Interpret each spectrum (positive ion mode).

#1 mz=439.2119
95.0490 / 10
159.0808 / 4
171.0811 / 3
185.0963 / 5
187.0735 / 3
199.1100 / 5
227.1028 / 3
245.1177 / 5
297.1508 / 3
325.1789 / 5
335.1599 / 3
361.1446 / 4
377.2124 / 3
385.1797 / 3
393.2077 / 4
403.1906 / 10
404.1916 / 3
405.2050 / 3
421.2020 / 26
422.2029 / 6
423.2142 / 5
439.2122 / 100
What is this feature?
Precursor loses H2O to 421.2020, 2 H2O to 403.1906. By mass alone: 95.0490 C6H7O+. No confident formula. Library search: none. Retention time: 4.5 min.

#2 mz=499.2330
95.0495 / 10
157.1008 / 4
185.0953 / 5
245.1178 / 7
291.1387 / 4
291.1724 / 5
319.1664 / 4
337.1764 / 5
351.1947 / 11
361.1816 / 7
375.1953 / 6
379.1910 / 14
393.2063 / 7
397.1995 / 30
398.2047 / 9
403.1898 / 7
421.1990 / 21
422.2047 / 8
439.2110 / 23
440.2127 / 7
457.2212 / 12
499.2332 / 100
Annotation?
Ion C28H35O8+, likely [M+H]+ of C28H34O8; structure open. Retention time: 4.3 min.
Ranked candidates for C28H34O8 [M+H]+: CC(=O)OC1CC2C(C)(C)OC3CC(=O)OCC32C2CCC3(C)C(c4ccoc4)C(=O)C4OC43C12C 0.09; CC(=O)OC1CC(=O)C2(C)C(CC(=O)C3(C)C2CCC2(C)C(c4ccoc4)OC(=O)C4OC423)C1(C)C 0.08; other 0.83
Assigned peaks: 95.0495: C6H7O+; 157.1008: C12H13+; 185.0953: C13H13O+; 245.1178: C15H17O3+; 291.1387: C20H19O2+; 351.1947: C23H27O3+ (C5H8O5 lost); 375.1953: C25H27O3+ (C3H8O5 lost); 379.1910: C24H27O4+ (C4H8O4 lost); 393.2063: C25H29O4+ (C3H6O4 lost); 397.1995: C24H29O5+ (C4H6O3 lost); 403.1898: C26H27O4+ (C2H8O4 lost); 439.2110: C26H31O6+ (C2H4O2 lost); 457.2212: C26H33O7+ (C2H2O lost); 499.2332: C28H35O8+ (precursor)

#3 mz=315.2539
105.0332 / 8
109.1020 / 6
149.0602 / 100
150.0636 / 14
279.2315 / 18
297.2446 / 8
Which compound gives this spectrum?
Composition C18H35O4+; not identified further. A better scan would help confirm this. Retention time: 4.9 min.

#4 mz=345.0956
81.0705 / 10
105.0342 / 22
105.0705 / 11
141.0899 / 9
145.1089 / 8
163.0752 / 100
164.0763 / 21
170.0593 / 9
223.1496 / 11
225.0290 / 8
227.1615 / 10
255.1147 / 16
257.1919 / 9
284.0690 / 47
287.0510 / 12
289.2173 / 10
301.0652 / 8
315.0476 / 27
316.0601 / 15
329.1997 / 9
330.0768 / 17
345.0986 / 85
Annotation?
Tentative composition C18H17O7+. Likely class: Flavonoids. A better scan would help confirm this. Retention time: 3.5 min.
Ranked candidates for C18H16O7 [M+H]+: Cirsilineol, COc1cc(-c2cc(=O)c3c(O)c(OC)c(OC)cc3o2)ccc1O 0.08; 3',4'-Dimethoxywogonin, COc1ccc(-c2cc(=O)c3c(O)cc(O)c(OC)c3o2)cc1OC 0.05; other 0.87
Assigned peaks: 81.0705: C6H9+; 105.0342: C7H5O+; 105.0705: C8H9+; 163.0752: C10H11O2+ (C8H6O5 lost); 284.0690: C16H12O5+•; 345.0986: C18H17O7+ (precursor)

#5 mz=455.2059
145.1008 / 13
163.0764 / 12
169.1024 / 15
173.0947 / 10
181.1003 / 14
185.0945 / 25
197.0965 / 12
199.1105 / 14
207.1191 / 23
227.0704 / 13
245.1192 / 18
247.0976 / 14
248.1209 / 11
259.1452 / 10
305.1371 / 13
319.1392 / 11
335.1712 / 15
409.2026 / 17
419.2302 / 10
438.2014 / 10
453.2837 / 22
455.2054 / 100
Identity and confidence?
Tentative composition C26H31O7+. A better scan would help confirm this. Retention time: 4.1 min.

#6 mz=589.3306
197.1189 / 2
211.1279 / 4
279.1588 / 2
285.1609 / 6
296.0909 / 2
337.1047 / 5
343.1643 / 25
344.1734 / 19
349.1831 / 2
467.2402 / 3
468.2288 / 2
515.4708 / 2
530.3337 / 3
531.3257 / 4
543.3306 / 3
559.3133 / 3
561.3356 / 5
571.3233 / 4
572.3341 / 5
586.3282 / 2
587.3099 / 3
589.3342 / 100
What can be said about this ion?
Ion C27H46N6NaO7+, likely [M+Na]+ of C27H46N6O7; structure open. Likely class: Carboxylic acids and derivatives. This ion alone may not settle the call. Retention time: 3.6 min.
Assigned peaks: 343.1643: C19H23N2O4+; 344.1734: C19H24N2O4+•; 349.1831: C12H25N6O6+; 531.3257: C25H44N6NaO5+ (C2H2O2 lost); 561.3356: C26H46N6NaO6+ (CO lost); 571.3233: C27H44N6NaO6+ (H2O lost); 589.3342: C27H46N6NaO7+ (precursor)

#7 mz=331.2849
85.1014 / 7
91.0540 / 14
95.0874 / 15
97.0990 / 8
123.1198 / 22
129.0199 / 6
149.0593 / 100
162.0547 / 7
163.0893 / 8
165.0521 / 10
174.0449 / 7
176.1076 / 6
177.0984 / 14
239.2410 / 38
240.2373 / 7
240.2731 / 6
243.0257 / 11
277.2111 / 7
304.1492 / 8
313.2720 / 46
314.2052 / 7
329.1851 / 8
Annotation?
Tentative composition C19H39O4+. Retention time: 6.0 min.

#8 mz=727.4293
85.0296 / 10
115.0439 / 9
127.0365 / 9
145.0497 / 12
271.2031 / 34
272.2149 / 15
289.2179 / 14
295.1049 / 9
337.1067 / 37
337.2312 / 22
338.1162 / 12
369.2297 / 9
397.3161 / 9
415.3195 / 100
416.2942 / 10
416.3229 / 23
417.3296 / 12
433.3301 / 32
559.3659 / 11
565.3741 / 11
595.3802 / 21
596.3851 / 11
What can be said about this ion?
Precursor loses C6H10O5 to 565.3741. By mass alone: 145.0497 C6H9O4+. No confident formula. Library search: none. Retention time: 5.0 min.

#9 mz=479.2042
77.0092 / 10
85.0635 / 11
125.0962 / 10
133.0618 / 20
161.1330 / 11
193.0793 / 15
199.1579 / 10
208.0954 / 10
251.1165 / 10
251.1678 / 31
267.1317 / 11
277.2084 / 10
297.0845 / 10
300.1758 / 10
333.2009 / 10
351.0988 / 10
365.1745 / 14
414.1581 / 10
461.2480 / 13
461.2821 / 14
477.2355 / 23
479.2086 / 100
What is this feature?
By mass alone: 161.1330 C12H17+, 125.0962 C8H13O+. No confident formula. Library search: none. Retention time: 3.7 min.

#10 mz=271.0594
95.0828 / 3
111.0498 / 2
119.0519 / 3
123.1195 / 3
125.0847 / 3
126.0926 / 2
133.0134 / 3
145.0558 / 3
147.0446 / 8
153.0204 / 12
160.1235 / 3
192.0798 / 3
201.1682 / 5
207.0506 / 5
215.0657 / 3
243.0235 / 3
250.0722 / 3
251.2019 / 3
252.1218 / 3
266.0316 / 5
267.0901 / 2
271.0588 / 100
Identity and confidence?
Tentative composition C15H11O5+. A better scan would help confirm this. Retention time: 3.8 min.

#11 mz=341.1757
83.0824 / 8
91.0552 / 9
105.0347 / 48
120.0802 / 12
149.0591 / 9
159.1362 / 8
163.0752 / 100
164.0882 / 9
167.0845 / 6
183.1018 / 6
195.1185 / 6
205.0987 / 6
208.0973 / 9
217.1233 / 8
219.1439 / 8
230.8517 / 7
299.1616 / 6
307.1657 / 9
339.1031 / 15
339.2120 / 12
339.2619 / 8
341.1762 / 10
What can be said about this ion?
By mass alone: 120.0802 C8H10N+. No confident formula. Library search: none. Retention time: 3.5 min.

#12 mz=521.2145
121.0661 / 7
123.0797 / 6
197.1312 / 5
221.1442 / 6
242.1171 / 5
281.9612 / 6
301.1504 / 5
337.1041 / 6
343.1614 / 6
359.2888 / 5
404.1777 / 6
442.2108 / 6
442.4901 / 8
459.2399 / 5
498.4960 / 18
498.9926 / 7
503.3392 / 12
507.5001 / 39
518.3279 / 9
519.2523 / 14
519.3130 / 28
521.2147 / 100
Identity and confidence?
Composition C28H34NaO8+; not identified further. This ion alone may not settle the call. Retention time: 4.3 min.

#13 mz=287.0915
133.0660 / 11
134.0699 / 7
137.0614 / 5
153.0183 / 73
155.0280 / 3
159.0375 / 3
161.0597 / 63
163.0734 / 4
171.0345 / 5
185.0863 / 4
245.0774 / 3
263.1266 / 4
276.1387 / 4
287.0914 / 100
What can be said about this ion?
Ranked ion formulas (unconfirmed): C16H15O5+, score 0.47. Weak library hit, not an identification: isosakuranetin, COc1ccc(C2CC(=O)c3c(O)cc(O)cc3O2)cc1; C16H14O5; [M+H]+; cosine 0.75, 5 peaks. Retention time: 4.5 min.

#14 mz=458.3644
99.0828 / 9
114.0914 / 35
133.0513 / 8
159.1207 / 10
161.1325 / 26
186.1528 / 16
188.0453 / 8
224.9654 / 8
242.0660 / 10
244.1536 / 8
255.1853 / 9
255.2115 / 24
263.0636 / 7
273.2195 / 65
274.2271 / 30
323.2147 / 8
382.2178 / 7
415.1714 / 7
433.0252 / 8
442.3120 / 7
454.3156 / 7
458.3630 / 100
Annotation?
By mass alone: 161.1325 C12H17+, 114.0914 C6H12NO+. No confident formula. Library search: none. Retention time: 4.9 min.

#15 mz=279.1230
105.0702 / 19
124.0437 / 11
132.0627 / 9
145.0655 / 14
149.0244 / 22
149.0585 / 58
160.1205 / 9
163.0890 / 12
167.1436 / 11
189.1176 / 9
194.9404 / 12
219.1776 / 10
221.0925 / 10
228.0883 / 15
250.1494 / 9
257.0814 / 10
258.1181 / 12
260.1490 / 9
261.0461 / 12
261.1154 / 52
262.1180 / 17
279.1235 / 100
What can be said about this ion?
Tentative composition C15H19O5+. Retention time: 3.5 min.

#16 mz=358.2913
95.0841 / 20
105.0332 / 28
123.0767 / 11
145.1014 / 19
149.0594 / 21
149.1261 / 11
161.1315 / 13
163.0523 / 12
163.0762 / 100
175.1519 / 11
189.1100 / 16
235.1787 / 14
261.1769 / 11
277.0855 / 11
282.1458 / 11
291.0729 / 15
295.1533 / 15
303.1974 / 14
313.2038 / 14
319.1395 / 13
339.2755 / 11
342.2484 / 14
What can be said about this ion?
By mass alone: 145.1014 C11H13+. No confident formula. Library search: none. Retention time: 4.4 min.

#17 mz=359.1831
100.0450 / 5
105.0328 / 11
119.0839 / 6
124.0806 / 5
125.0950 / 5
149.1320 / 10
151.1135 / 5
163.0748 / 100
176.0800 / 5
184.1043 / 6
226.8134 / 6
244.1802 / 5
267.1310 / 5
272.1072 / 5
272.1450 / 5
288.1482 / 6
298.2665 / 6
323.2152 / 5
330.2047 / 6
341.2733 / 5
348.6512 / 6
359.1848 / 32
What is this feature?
Tentative composition C19H28NaO5+. Retention time: 4.5 min.
Assigned peaks: 105.0328: C7H5O+; 149.1320: C11H17+; 163.0748: C10H11O2+ (C9H17NaO3 lost); 359.1848: C19H28NaO5+ (precursor)

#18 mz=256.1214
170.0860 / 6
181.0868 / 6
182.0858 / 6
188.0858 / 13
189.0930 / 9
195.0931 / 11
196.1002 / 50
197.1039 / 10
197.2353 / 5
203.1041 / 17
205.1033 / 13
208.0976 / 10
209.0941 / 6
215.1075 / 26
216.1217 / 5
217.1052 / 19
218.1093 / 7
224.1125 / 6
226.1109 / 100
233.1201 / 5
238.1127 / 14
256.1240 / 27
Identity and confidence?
Precursor loses CH2O to 226.1109, C2H4O2 to 196.1002. Ranked ion formulas (unconfirmed): C9H22NO5S+, score 0.12. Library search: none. Retention time: 5.9 min.

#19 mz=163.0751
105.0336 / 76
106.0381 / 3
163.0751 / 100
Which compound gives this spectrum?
Composition C10H11O2+; not identified further. A better scan would help confirm this. Retention time: 3.8 min.
Ranked candidates for C10H10O2 [M+H]+: Benzoylacetone, CC(=O)CC(=O)c1ccccc1 0.37; Allyl benzoate, C=CCOC(=O)c1ccccc1 0.16; other 0.47
Assigned peaks: 105.0336: C7H5O+ (C3H6O lost)

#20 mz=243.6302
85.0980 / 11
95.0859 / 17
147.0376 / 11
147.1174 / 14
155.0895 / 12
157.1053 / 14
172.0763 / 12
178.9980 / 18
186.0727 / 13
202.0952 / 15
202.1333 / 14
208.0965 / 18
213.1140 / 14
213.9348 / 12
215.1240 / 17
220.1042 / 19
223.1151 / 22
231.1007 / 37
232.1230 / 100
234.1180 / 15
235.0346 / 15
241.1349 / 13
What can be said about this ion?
No confident formula. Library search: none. Retention time: 5.0 min.

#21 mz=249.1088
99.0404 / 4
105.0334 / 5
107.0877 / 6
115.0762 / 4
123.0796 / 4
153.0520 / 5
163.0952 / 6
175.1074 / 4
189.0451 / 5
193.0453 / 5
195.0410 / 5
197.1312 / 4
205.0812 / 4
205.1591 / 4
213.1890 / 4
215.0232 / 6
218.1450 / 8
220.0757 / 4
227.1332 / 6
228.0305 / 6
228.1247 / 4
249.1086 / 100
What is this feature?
Tentative composition C12H18NaO4+. A better scan would help confirm this. Retention time: 3.5 min.

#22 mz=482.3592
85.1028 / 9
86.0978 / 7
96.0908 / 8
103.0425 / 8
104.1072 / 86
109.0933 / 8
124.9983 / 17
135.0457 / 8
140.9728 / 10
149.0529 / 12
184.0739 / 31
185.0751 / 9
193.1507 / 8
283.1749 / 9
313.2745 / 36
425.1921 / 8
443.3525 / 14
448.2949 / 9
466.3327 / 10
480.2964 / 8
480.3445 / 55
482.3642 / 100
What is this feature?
By mass alone: 104.1072 C5H14NO+. Often a marker: 104.1072 (choline); isomers are possible. Ranked ion formulas (unconfirmed): C24H53NO6P+, score 0.10. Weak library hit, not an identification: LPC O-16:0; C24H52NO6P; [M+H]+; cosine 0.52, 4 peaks. Retention time: 5.9 min.

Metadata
Species: Homo sapiens
Mass spectrometer: maXis
Sample: material: feces
Title: Danone fermentation study
